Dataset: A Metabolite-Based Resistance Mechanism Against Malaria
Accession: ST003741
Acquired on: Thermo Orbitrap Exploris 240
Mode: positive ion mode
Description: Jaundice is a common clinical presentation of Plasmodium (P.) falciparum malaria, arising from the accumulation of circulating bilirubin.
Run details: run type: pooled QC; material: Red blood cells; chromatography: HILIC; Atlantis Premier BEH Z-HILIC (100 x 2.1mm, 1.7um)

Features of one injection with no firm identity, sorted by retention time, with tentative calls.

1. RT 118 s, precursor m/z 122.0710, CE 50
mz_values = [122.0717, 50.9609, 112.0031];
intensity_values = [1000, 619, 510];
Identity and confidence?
Tentative composition C6H8N3+. Another ion of the same compound would help confirm this. The spectrum may be mixed.

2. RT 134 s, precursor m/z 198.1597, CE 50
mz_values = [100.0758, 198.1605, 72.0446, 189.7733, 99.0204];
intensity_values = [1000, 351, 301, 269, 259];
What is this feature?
Ion C10H20N3O+, likely [M+H]+ of C10H19N3O; structure open.
Ranked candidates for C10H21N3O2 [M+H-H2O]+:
- Diethylcarbamazine N-oxide, CCN(CC)C(=O)N1CC[N+](C)([O-])CC1, p=15%
- other, p=85%
Peak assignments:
- 198.1605: precursor
- 100.0758: C5H10NO+ (C5H10N2 lost)
- 72.0446: C3H6NO+ (C7H14N2 lost)

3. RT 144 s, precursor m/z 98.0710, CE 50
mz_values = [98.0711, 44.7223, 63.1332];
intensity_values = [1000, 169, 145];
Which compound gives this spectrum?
The ion is C4H8N3+. A better scan would help confirm this.

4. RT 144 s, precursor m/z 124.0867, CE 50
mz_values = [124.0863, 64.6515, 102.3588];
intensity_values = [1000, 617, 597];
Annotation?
The ion is C6H10N3+. A better scan would help confirm this. The spectrum may be mixed.

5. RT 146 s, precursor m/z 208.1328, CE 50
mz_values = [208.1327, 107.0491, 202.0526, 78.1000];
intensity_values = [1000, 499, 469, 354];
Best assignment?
The ion is C12H18NO2+.

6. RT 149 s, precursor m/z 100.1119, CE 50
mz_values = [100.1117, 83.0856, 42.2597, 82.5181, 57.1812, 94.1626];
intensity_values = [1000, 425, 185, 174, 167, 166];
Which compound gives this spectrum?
The ion is C6H14N+. A better scan would help confirm this.

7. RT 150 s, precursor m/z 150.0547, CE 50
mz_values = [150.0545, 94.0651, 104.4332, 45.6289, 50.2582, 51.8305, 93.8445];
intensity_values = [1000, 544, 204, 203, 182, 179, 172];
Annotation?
The ion is C8H8NO2+. A better scan would help confirm this.

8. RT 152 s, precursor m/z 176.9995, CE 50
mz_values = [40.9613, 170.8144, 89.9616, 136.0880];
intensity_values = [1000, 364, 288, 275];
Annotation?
Reads as inorganic or metal-containing ion.

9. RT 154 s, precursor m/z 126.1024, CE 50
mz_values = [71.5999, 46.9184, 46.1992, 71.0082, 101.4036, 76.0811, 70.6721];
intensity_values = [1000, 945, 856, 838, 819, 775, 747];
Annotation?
Tentative composition C6H12N3+. Much of the strong signal is not assigned to this ion. The spectrum may be mixed.

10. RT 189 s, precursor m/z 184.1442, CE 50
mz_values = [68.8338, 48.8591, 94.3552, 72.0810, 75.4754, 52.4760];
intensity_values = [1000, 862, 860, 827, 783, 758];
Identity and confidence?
Tentative composition C9H18N3O+. A better scan would help confirm this. Much of the strong signal is not assigned to this ion.

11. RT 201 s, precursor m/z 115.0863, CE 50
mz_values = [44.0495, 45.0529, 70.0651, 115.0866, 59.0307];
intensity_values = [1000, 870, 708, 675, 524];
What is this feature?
Ion C5H11N2O+, likely [M+H]+ of C5H10N2O; structure open. Class: Carboxylic acids and derivatives. The spectrum may be mixed.
Ranked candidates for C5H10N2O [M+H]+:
- prolinamide, NC(=O)C1CCCN1, p=35%
- 3-aminopiperidin-2-one, NC1CCCNC1=O, p=5%
- 3-methylazetidine-2-carboxamide, CC1CNC1C(N)=O, p=4%
- other, p=56%
Peak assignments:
- 115.0866: precursor
- 70.0651: C4H8N+ (CH3NO lost)
- 44.0495: C2H6N+ (C3H5NO lost)

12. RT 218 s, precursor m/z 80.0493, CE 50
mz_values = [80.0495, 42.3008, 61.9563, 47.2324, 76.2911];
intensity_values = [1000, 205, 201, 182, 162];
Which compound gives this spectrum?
The ion is C5H6N+. May be an in-source fragment.

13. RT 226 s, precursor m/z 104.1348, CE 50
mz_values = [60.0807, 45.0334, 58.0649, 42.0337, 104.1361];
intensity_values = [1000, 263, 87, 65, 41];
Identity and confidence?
No confident match or formula. The spectrum may be mixed.

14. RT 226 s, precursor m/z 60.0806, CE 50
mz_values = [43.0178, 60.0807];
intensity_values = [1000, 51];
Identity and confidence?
Tentative composition C3H10N+. May be an in-source fragment. The spectrum may be mixed.

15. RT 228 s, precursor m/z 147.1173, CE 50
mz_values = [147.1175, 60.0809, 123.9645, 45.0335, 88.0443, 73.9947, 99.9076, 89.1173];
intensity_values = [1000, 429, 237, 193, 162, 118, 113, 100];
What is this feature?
Mass differences fit C3H9N to 88.0443.

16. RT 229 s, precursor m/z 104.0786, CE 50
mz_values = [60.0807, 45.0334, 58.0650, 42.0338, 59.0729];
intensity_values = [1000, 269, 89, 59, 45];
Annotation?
Unassigned. The spectrum may be mixed.

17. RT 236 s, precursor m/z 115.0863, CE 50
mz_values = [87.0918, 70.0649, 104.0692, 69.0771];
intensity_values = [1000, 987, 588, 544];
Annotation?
Ion C5H11N2O+, likely [M+H]+ of C5H10N2O; structure open. Class: Carboxylic acids and derivatives.
Ranked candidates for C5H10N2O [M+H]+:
- 3-aminopiperidin-2-one, NC1CCCNC1=O, p=28%
- other, p=72%
Peak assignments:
- 87.0918: C4H11N2+ (CO lost)
- 70.0649: C4H8N+ (CH3NO lost)

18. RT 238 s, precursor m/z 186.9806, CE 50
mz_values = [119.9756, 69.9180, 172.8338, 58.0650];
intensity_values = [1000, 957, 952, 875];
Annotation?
Reads as inorganic or metal-containing ion. The spectrum may be mixed.

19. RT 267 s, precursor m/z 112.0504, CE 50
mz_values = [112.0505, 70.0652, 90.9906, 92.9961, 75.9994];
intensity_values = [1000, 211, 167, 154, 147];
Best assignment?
Tentative composition C4H6N3O+.

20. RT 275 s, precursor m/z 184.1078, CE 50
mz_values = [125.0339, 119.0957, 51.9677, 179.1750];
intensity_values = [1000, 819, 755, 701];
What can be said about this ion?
Tentative composition C8H14N3O2+. Much of the strong signal is not assigned to this ion. The spectrum may be mixed.

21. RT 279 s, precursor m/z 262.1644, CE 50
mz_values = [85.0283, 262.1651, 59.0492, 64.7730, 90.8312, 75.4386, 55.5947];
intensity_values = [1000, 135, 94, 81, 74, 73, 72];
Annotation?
The ion is C12H24NO5+. Class: Fatty Acyls.
Peak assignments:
- 262.1651: precursor
- 85.0283: C4H5O2+ (C8H19NO3 lost)
- 59.0492: C3H7O+

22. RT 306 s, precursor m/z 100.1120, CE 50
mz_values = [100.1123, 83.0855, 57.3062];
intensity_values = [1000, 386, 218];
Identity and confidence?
The ion is C6H14N+. A better scan would help confirm this. The spectrum may be mixed.
Peak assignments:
- 100.1123: precursor
- 83.0855: C6H11+ (NH3 lost)
